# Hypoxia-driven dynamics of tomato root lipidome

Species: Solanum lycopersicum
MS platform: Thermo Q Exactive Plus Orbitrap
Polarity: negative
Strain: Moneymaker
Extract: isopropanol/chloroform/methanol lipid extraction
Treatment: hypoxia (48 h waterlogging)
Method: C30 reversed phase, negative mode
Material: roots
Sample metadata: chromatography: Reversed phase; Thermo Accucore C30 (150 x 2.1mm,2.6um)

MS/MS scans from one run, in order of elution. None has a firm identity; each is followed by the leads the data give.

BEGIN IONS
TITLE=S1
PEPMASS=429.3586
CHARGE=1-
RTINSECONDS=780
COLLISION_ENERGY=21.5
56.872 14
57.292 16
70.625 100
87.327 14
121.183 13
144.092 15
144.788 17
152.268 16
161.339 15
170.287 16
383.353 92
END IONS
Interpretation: Ion formula C25H49O5-; adduct and structure open. This scan alone may not settle the call. Some main peaks are unassigned, so the spectrum may be mixed.

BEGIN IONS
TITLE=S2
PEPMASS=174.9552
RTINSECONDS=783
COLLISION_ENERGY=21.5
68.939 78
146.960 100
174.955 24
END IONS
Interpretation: Reads as inorganic or metal-containing ion.

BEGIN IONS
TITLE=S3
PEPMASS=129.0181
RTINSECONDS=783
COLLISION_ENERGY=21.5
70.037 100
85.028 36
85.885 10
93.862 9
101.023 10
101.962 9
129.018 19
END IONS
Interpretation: Reads as inorganic or metal-containing ion. This scan alone may not settle the call. The spectrum may be mixed.

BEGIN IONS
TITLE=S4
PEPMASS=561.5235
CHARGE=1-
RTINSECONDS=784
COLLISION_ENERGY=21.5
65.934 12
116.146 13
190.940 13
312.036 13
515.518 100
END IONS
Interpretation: Reads as inorganic or metal-containing ion.

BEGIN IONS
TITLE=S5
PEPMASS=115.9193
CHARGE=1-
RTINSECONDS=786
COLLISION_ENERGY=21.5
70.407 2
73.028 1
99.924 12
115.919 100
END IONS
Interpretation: Reads as inorganic or metal-containing ion. This scan alone may not settle the call.

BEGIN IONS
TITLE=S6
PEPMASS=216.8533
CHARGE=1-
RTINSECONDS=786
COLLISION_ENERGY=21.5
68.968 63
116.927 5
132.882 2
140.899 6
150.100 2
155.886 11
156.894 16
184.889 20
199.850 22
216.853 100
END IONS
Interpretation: Reads as inorganic or metal-containing ion. This scan alone may not settle the call.

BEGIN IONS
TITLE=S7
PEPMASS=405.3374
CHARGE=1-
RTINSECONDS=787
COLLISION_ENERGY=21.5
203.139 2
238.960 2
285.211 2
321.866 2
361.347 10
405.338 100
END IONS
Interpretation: Best ion formula, uncertain: C26H45O3-.
Fragment ions: m/z 361.347 C25H45O- (loss of CO2); m/z 405.338 precursor

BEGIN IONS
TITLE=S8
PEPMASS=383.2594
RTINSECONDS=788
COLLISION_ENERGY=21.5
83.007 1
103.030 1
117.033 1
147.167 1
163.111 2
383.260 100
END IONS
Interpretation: Ion formula C25H35O3-; adduct and structure open. This scan alone may not settle the call. The spectrum may be mixed.

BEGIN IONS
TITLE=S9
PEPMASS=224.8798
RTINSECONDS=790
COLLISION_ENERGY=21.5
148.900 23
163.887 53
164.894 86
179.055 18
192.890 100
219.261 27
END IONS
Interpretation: Reads as inorganic or metal-containing ion.

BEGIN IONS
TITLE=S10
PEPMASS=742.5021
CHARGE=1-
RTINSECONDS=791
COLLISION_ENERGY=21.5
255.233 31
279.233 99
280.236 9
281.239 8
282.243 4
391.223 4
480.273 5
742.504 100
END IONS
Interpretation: C40H73NO9P-; most likely C40H74NO9P as [M-H]-. No structure assigned.
Chance of each structure for C40H74NO9P [M-H]-: CCCCCC=CCC=CCCCCCCCC(=O)OC(COC(=O)CCCCCCCCCCCCCCC)COP(=O)(O)OCCNC=O (in silico), p=16%; none of these, p=84%
Fragment ions: m/z 255.233 C16H31O2-; m/z 279.233 C18H31O2-; m/z 480.273 C22H43NO8P-; m/z 742.504 precursor

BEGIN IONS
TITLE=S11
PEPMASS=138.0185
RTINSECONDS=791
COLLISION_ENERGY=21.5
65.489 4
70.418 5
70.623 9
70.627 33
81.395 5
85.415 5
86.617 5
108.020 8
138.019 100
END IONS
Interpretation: Reads as inorganic or metal-containing ion. This scan alone may not settle the call.

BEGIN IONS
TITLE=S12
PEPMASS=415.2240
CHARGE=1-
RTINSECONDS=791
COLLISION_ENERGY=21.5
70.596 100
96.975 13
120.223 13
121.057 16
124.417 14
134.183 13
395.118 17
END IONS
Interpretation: Best ion formula, uncertain: C23H31N2O5-. This scan alone may not settle the call. Some main peaks are unassigned, so the spectrum may be mixed.

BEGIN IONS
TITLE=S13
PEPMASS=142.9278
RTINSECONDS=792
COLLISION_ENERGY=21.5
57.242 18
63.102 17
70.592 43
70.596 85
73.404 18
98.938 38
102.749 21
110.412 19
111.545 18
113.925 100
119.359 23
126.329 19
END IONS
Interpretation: Reads as inorganic or metal-containing ion. This scan alone may not settle the call.

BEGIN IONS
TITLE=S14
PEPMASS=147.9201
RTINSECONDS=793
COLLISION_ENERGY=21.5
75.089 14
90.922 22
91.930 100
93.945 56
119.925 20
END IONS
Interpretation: Reads as inorganic or metal-containing ion.

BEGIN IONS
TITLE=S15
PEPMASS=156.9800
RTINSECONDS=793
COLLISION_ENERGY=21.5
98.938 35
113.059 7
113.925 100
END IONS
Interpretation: Reads as inorganic or metal-containing ion.

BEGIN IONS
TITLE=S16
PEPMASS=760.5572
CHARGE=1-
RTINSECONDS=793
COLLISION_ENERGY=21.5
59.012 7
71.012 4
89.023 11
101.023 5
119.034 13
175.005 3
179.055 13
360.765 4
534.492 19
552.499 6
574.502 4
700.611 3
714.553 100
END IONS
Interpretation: Best ion formula, uncertain: C41H78NO11-. This scan alone may not settle the call.
Fragment ions: m/z 179.055 C6H11O6-; m/z 552.499 C34H66NO4-; m/z 714.553 C40H76NO9- (loss of CH2O2)
